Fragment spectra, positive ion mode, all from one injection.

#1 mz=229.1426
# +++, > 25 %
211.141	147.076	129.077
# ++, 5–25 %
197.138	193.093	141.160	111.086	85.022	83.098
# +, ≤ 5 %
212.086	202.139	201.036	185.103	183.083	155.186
Best ion formula, uncertain: C12H21O4+. A better scan would help confirm this. Some main peaks are unassigned, so the spectrum may be mixed. tR 10.3 min.

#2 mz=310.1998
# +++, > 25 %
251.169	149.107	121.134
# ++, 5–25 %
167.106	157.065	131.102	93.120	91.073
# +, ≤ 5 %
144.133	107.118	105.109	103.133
Best ion formula, uncertain: C15H29NNaO4+. Another ion of the same compound would help confirm this. Some main peaks are unassigned, so the spectrum may be mixed. tR 10.3 min.

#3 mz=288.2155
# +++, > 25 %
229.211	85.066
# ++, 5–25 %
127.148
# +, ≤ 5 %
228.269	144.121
Best ion formula, uncertain: C15H30NO4+. A better scan would help confirm this. Some main peaks are unassigned, so the spectrum may be mixed. tR 10.3 min.

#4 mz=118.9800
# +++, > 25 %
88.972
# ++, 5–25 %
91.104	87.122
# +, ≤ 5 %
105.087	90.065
Likely inorganic or metal-containing ion. tR 10.3 min.

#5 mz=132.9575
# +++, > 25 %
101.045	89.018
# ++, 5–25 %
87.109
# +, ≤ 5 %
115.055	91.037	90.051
Likely inorganic or metal-containing ion. A better scan would help confirm this. tR 10.3 min.

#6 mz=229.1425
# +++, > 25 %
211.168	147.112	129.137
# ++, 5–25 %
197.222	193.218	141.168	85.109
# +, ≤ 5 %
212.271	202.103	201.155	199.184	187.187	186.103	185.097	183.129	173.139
Best ion formula, uncertain: C12H21O4+. A better scan would help confirm this. Some main peaks are unassigned, so the spectrum may be mixed. tR 10.3 min.

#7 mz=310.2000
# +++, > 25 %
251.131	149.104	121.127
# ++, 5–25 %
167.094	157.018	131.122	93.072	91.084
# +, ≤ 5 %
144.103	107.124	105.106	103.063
Best ion formula, uncertain: C15H29NNaO4+. Another ion of the same compound would help confirm this. Some main peaks are unassigned, so the spectrum may be mixed. tR 10.3 min.

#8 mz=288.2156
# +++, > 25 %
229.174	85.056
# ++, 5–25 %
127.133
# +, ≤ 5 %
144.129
Best ion formula, uncertain: C15H30NO4+. A better scan would help confirm this. Some main peaks are unassigned, so the spectrum may be mixed. tR 10.3 min.

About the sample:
Organism or sample type: Homo sapiens
Instrument: LTQ Orbitrap Velos (Thermo Scientific)
Preparation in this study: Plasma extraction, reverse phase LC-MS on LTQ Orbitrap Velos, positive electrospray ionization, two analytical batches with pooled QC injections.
Material: maternal plasma
Data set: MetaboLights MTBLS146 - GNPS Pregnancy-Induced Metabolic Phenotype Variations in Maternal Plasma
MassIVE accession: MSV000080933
